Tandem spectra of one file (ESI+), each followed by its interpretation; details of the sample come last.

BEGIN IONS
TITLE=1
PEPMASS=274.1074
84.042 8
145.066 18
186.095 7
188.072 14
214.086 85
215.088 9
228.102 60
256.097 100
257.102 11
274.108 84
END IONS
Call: C15H16NO4+; most likely C15H15NO4 as [M+H]+. No structure assigned. This scan alone may not settle the call. Eluted at 106 s.
Fragment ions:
  214.086 = C13H12NO2+ loss of C2H4O2
  228.102 = C14H14NO2+ loss of CH2O2
  256.097 = C15H14NO3+ loss of H2O
  274.108 = C15H16NO4+ precursor

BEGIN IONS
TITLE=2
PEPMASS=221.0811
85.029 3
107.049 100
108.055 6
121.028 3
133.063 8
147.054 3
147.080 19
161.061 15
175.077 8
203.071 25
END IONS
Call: C12H13O4+; most likely C12H12O4 as [M+H]+. No structure assigned. This scan alone may not settle the call. Eluted at 108 s.
Fragment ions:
  107.049 = C7H7O+ loss of C5H6O3
  147.080 = C10H11O+ loss of C2H2O3
  203.071 = C12H11O3+ loss of H2O

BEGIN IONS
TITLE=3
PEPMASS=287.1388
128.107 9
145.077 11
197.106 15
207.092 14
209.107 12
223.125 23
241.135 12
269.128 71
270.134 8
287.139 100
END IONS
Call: C16H19N2O3+; most likely C16H18N2O3 as [M+H]+. No structure assigned. Eluted at 166 s.
Fragment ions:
  128.107 = C7H14NO+ loss of C9H5NO2
  145.077 = C9H9N2+ loss of C7H10O3
  197.106 = C13H13N2+ loss of C3H6O3
  207.092 = C14H11N2+ loss of C2H8O3
  209.107 = C14H13N2+ loss of C2H6O3
  269.128 = C16H17N2O2+ loss of H2O
  287.139 = C16H19N2O3+ precursor

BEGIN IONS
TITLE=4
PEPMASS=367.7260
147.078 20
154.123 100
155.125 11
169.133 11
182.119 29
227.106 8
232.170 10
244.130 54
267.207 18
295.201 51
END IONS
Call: Not annotated. Eluted at 180 s.

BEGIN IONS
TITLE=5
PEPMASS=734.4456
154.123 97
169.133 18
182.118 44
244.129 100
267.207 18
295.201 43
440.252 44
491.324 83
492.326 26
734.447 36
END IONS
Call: C36H60N7O9+; most likely C36H59N7O9 as [M+H]+. No structure assigned. Eluted at 180 s.
Fragment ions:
  154.123 = C9H16NO+
  169.133 = C9H17N2O+
  182.118 = C10H16NO2+
  267.207 = C15H27N2O2+
  295.201 = C16H27N2O3+
  734.447 = C36H60N7O9+ precursor

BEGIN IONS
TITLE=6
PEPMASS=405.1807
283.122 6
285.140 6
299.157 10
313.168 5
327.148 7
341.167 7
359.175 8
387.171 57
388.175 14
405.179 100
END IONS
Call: C24H25N2O4+; most likely C24H24N2O4 as [M+H]+. No structure assigned. This scan alone may not settle the call. Eluted at 208 s.
Fragment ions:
  283.122 = C20H15N2+ loss of C4H10O4
  285.140 = C20H17N2+ loss of C4H8O4
  313.168 = C22H21N2+ loss of C2H4O4
  327.148 = C22H19N2O+ loss of C2H6O3
  359.175 = C23H23N2O2+ loss of CH2O2
  387.171 = C24H23N2O3+ loss of H2O
  405.179 = C24H25N2O4+ precursor

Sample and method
Species named by the depositors: Homo sapiens
Acquired on: maXis
Study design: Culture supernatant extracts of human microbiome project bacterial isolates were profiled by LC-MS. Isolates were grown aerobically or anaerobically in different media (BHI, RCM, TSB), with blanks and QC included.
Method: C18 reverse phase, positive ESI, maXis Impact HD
Material: culture supernatant
Strain: Klebsiella oxytoca MIT 10-5250
Setting: aerobic
Extract: SPE, 100% methanol elution
Medium: tryptic soy broth
Data set: HMP cultures full set
